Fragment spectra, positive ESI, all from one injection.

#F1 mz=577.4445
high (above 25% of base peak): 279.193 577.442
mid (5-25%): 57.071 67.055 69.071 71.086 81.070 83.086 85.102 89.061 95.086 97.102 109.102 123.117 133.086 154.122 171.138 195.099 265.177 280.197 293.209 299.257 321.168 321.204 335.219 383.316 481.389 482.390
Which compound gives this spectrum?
By mass alone: 109.102 C8H13+, 95.086 C7H11+, 81.070 C6H9+. Formula: undetermined. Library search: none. It comes off at 23.4 min.

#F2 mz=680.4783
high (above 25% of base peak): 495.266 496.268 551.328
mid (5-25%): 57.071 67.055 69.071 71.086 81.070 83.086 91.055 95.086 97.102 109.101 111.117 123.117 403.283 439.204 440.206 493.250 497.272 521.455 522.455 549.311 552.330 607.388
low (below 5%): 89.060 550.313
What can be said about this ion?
[M+NH4]+ of C42H63O4P; a weak lead is Tris(2,4-di-tert-butylphenyl)phosphate, CC(C)(C)c1ccc(OP(=O)(Oc2ccc(C(C)(C)C)cc2C(C)(C)C)Oc2ccc(C(C)(C)C)cc2C(C)(C)C)c(C(C)(C)C)c1 or something close to it. It comes off at 23.4 min.
Possible structures for C42H63O4P [M+NH4]+ (probability): 0.10 Tris(2,4-di-tert-butylphenyl)phosphate, CC(C)(C)c1ccc(OP(=O)(Oc2ccc(C(C)(C)C)cc2C(C)(C)C)Oc2ccc(C(C)(C)C)cc2C(C)(C)C)c(C(C)(C)C)c1 | 0.03 tris(3,5-ditert-butylphenyl) phosphate, CC(C)(C)c1cc(OP(=O)(Oc2cc(C(C)(C)C)cc(C(C)(C)C)c2)Oc2cc(C(C)(C)C)cc(C(C)(C)C)c2)cc(C(C)(C)C)c1 | 0.87 not listed

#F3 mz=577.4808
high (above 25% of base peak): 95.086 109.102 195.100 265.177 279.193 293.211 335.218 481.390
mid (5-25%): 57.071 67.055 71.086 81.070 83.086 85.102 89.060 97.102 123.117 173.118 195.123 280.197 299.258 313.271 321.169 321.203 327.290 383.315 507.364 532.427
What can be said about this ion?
By mass alone: 109.102 C8H13+, 95.086 C7H11+, 81.070 C6H9+. Formula: undetermined. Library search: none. It comes off at 23.4 min.

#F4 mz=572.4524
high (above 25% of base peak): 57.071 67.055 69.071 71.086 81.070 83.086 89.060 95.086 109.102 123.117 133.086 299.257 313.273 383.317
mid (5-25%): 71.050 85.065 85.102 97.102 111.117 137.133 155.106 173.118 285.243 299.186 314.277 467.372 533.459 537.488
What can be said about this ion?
Best ion formula, uncertain: C32H62NO7+. It comes off at 23.4 min.

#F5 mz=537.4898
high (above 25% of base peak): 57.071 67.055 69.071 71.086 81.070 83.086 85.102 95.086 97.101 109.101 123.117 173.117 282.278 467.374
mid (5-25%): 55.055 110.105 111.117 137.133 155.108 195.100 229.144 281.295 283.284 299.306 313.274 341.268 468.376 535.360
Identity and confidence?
By mass alone: 109.101 C8H13+, 95.086 C7H11+, 81.070 C6H9+. Formula: undetermined. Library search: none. It comes off at 23.5 min.

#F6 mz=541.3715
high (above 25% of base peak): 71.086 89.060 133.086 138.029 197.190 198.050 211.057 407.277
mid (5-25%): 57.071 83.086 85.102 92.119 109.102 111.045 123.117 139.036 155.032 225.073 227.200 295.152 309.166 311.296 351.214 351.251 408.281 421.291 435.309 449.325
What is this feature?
By mass alone: 133.086 C6H13O3+, 123.117 C9H15+, 89.060 C4H9O2+. Commonly read as 133.086 (polyethylene glycol unit), 89.060 (polyethylene glycol unit), though other structures fit. Formula: undetermined. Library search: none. It comes off at 23.5 min.

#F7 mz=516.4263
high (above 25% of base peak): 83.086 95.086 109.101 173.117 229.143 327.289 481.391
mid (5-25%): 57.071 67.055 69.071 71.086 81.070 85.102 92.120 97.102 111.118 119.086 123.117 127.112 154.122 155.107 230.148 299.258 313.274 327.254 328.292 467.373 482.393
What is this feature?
Mass differences fit H2O + NH3 to 481.391. Best ion formula, uncertain: C29H58NO6+. It comes off at 23.5 min.

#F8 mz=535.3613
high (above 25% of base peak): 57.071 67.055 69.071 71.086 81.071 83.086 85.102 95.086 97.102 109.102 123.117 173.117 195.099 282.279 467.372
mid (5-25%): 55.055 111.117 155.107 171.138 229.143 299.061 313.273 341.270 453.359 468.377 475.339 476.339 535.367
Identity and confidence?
Best ion formula, uncertain: C29H52NaO7+. This ion alone may not settle the call. It comes off at 23.5 min.

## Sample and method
Species: Streptomyces nojiriensis
Acquired on: Q Exactive HF
Study design: Test upload of LC-MS data from Streptomyces nojiriensis, strain JCM3382, with three runs that appear to be replicates.
Strain: JCM3382
Title: Test upload 20210730 test Data set
